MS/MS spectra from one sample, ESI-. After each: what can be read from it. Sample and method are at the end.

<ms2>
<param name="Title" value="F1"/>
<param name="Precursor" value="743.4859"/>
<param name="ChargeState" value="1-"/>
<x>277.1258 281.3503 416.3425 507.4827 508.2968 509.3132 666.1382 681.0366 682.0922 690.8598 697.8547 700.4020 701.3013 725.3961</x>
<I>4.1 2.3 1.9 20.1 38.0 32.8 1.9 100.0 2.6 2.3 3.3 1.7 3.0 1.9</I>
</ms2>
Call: Best ion formula, uncertain: C40H72O10P-. This scan alone may not settle the call. Some main peaks are unassigned, so the spectrum may be mixed. Retention time: 4922 s. Energy setting: 35.

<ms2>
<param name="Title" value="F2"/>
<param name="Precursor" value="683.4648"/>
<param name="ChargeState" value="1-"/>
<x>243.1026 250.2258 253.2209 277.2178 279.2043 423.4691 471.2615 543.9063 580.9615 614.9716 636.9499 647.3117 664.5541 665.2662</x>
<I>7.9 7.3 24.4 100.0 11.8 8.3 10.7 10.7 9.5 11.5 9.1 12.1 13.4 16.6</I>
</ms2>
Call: Best ion formula, uncertain: C38H68O8P-. Some main peaks are unassigned, so the spectrum may be mixed. Retention time: 4925 s. Energy setting: 35.

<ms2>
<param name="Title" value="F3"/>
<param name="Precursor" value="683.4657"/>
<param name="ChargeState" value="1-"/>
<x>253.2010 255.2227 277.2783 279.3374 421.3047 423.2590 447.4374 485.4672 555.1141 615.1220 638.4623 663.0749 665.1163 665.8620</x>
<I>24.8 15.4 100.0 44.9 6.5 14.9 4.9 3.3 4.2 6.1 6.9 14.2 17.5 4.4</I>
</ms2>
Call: Best ion formula, uncertain: C38H68O8P-. This ion alone may not settle the call. Some main peaks are unassigned, so the spectrum may be mixed. Retention time: 4931 s. Energy setting: 35.

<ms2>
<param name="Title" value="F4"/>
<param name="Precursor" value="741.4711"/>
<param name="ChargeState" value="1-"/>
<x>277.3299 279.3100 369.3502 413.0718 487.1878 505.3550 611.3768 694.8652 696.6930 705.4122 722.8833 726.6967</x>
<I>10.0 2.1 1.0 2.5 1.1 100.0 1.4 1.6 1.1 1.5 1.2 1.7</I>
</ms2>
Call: Candidate ion formulas, none certain: C47H65O7- (score 0.16, explains 44%). Retention time: 4934 s. Energy setting: 35.

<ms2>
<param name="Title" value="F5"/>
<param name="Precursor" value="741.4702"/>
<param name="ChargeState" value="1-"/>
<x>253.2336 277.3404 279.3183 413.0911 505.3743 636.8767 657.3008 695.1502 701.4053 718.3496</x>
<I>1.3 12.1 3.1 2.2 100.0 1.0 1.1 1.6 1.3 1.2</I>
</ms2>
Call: Candidate ion formulas, none certain: C40H70O10P- (score 0.71, explains 43%); C42H65N2O9- (score 0.15, explains 43%). The first would be C40H71O10P as [M-H]-. Retention time: 4940 s. Energy setting: 35.

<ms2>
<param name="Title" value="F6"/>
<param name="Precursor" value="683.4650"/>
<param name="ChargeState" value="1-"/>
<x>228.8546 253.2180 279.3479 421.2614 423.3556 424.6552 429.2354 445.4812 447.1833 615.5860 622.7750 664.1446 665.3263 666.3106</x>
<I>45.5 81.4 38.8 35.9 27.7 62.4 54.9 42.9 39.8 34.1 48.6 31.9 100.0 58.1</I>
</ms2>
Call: Best ion formula, uncertain: C38H68O8P-. Some main peaks are unassigned, so the spectrum may be mixed. Retention time: 4952 s. Energy setting: 35.

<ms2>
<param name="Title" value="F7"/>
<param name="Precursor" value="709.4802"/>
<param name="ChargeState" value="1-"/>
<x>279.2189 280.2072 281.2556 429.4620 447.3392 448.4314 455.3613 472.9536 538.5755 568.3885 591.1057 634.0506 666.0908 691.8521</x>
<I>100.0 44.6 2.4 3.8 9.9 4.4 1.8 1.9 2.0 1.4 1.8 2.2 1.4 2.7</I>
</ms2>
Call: Candidate ion formulas, none certain: C42H65N2O7- (score 0.28, explains 55%). Retention time: 4955 s. Energy setting: 35.

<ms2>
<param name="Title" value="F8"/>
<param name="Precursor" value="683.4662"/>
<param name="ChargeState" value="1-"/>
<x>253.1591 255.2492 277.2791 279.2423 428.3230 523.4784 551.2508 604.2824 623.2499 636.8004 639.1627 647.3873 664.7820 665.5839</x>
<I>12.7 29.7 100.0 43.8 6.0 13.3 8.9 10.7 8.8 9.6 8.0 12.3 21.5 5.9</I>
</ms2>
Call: Best ion formula, uncertain: C38H68O8P-. This scan alone may not settle the call. Some main peaks are unassigned, so the spectrum may be mixed. Retention time: 4958 s. Energy setting: 35.

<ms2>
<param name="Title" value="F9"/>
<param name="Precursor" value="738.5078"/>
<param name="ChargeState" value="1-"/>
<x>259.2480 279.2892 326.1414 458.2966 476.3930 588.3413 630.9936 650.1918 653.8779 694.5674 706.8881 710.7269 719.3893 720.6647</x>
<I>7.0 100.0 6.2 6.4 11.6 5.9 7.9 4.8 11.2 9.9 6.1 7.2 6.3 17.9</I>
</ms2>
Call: Best ion formula, uncertain: C41H73NO8P-. Some main peaks are unassigned, so the spectrum may be mixed. Retention time: 4959 s. Energy setting: 35.

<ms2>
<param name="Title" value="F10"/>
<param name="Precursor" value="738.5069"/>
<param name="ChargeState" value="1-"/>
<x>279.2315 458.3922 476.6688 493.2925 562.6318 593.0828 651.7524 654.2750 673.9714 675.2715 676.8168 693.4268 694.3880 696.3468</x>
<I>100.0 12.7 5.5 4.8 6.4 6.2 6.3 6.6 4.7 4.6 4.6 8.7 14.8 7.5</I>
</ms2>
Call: Best ion formula, uncertain: C41H73NO8P-. Retention time: 4972 s. Energy setting: 35.

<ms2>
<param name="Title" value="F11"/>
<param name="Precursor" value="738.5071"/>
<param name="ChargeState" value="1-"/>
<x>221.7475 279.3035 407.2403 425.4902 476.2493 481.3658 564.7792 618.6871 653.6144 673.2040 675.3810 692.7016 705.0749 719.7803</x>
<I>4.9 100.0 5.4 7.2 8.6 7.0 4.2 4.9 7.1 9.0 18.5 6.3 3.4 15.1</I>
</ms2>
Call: Best ion formula, uncertain: C41H73NO8P-. Retention time: 5003 s. Energy setting: 35.

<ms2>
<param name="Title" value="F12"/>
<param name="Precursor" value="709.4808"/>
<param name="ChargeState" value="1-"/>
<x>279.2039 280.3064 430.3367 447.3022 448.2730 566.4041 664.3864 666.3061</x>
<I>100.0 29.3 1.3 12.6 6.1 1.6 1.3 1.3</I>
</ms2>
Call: Candidate ion formulas, none certain: C42H65N2O7- (score 0.10, explains 70%). Retention time: 5011 s. Energy setting: 35.

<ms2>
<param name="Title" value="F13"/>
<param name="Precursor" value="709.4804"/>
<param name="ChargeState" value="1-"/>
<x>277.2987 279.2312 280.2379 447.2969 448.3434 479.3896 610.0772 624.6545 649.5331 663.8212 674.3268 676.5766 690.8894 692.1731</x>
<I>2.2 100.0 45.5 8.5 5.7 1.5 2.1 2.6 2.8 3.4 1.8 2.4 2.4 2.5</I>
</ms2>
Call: Best ion formula, uncertain: C40H70O8P-. This scan alone may not settle the call. Retention time: 5033 s. Energy setting: 35.

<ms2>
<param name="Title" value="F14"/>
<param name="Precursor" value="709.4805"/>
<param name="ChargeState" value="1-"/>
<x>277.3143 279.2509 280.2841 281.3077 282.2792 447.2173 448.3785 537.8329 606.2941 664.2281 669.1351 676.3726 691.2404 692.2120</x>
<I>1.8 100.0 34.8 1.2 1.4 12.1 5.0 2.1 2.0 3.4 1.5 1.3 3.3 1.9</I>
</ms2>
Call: Best ion formula, uncertain: C40H70O8P-. This scan alone may not settle the call. Some main peaks are unassigned, so the spectrum may be mixed. Retention time: 5039 s. Energy setting: 35.

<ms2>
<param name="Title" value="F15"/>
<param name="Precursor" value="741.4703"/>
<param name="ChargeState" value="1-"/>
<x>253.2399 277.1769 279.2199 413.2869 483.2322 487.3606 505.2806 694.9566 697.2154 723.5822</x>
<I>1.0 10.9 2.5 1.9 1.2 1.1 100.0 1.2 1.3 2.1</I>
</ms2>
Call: No annotation. Retention time: 5046 s. Energy setting: 35.

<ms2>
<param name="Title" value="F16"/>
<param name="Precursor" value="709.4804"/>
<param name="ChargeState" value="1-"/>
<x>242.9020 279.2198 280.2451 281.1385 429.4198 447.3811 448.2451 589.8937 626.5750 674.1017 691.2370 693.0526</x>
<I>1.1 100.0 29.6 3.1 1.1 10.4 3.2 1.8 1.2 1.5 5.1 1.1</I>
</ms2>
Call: Composition C40H70O8P-; not identified further. This scan alone may not settle the call. Retention time: 5064 s. Energy setting: 35.

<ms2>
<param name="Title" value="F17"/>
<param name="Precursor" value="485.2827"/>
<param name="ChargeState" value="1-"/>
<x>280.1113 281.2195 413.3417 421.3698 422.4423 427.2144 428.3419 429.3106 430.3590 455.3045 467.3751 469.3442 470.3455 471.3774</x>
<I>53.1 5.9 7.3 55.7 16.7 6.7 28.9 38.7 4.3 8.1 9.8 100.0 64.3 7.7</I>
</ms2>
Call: Best ion formula, uncertain: C29H42O4P-. Some main peaks are unassigned, so the spectrum may be mixed. Retention time: 5071 s. Energy setting: 35.

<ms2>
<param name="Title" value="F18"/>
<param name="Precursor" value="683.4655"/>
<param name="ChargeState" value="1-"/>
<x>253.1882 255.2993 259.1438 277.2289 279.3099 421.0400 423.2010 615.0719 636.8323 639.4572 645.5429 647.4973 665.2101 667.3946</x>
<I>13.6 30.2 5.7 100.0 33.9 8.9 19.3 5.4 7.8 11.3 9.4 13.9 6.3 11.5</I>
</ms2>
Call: Best ion formula, uncertain: C38H68O8P-. Retention time: 5071 s. Energy setting: 35.

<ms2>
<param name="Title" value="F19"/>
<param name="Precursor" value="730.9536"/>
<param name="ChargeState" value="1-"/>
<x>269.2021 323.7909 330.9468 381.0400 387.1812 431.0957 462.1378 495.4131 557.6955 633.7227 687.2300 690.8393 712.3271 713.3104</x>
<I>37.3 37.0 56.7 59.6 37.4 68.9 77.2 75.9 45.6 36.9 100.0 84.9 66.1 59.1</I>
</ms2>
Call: Best ion formula, uncertain: C21H17O25P2-. Some main peaks are unassigned, so the spectrum may be mixed. Retention time: 5082 s. Energy setting: 35.

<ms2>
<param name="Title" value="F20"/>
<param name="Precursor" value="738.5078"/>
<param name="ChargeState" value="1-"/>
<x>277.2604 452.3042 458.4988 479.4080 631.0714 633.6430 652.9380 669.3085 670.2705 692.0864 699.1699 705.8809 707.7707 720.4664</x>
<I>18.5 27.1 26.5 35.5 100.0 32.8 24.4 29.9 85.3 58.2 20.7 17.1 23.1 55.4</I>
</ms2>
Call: Best ion formula, uncertain: C41H73NO8P-. Some main peaks are unassigned, so the spectrum may be mixed. Retention time: 5088 s. Energy setting: 35.

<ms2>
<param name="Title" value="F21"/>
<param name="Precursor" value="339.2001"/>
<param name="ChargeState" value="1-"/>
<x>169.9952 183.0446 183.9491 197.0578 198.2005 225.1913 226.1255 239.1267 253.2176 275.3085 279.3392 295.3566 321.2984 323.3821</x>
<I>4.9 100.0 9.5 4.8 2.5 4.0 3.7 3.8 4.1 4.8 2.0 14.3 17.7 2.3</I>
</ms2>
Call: Candidate ion formulas, none certain: C19H31O3S- (score 0.21, explains 29%). Retention time: 5110 s. Energy setting: 35.

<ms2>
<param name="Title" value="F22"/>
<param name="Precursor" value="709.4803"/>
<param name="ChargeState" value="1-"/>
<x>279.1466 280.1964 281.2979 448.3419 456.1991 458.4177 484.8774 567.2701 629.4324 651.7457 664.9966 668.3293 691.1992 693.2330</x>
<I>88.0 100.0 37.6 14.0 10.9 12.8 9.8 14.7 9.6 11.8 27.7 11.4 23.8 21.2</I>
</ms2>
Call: Composition C40H70O8P-; not identified further. This scan alone may not settle the call. Retention time: 5117 s. Energy setting: 35.

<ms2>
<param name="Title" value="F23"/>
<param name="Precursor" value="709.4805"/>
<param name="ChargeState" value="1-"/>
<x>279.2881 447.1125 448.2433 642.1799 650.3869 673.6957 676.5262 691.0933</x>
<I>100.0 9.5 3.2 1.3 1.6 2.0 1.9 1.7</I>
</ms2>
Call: Composition C40H70O8P-; not identified further. This scan alone may not settle the call. Some main peaks are unassigned, so the spectrum may be mixed. Retention time: 5119 s. Energy setting: 35.

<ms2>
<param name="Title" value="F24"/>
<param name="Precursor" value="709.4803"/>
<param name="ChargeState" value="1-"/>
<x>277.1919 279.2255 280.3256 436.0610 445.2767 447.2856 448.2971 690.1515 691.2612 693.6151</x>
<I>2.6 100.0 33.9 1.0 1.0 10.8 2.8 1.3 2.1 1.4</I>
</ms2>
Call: [M-H]- of C40H71O8P; probably CCCCCC=CCC=CCCCCCCCC(=O)OCC(COP(=O)(O)OC)OC(=O)CCCCCCCC=CCC=CCCCCC or a near isomer. This scan alone may not settle the call. Retention time: 5122 s. Energy setting: 35.
Chance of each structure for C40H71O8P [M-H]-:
CCCCC=CCC=CCCCCCCCC(=O)OCC(COP(=O)(O)OCC)OC(=O)CCCCCCCC=CCC=CCCCCC 19%
CCCCCC=CCC=CCCCCCCCC(=O)OCC(COP(=O)(O)OC)OC(=O)CCCCCCCC=CCC=CCCCCC 9%
something else 72%

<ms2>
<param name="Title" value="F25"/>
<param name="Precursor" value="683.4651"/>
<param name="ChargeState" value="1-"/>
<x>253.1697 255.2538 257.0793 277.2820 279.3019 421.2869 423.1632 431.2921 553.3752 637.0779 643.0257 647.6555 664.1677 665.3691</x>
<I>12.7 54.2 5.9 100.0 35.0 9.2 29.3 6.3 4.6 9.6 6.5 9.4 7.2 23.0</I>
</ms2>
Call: Best ion formula, uncertain: C38H68O8P-. This ion alone may not settle the call. Some main peaks are unassigned, so the spectrum may be mixed. Retention time: 5123 s. Energy setting: 35.

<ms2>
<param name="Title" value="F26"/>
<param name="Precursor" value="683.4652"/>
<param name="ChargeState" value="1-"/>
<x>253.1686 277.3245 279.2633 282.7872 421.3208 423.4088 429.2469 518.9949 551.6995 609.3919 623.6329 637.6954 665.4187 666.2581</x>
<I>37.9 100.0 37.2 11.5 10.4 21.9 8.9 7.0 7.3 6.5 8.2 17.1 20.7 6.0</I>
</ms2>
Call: Best ion formula, uncertain: C38H68O8P-. This ion alone may not settle the call. Some main peaks are unassigned, so the spectrum may be mixed. Retention time: 5126 s. Energy setting: 35.

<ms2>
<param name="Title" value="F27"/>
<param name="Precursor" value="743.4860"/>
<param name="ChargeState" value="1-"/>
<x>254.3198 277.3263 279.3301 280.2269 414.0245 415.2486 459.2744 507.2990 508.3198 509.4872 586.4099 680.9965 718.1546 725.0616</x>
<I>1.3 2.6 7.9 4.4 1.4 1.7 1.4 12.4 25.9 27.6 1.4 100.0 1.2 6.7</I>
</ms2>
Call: Best ion formula, uncertain: C40H72O10P-. Some main peaks are unassigned, so the spectrum may be mixed. Retention time: 5126 s. Energy setting: 35.

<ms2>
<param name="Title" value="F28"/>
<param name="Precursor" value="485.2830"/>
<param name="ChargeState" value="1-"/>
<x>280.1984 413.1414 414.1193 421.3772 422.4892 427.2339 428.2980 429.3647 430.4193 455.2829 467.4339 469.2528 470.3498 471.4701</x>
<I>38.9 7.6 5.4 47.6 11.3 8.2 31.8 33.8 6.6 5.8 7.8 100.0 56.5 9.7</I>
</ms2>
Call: [M-H]- of C29H43O4P; best candidate, uncertain: CC(C)(C)c1cc2c(c(C(C)(C)C)c1)OP(=O)(O)Oc1c(cc(C(C)(C)C)cc1C(C)(C)C)C2. Some main peaks are unassigned, so the spectrum may be mixed. Retention time: 5128 s. Energy setting: 35.

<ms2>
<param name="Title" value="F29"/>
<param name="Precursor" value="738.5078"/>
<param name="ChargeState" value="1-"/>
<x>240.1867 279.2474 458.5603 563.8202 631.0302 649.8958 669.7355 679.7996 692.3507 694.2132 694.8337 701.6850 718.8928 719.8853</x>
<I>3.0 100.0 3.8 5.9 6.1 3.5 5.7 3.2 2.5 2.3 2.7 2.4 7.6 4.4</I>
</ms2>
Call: Best ion formula, uncertain: C41H73NO8P-. Retention time: 5130 s. Energy setting: 35.

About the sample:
Acquired on: LTQ-FT (Thermo Fisher Scientific)
Sample metadata: blank injection
Title: LC-MS analysis of parsley
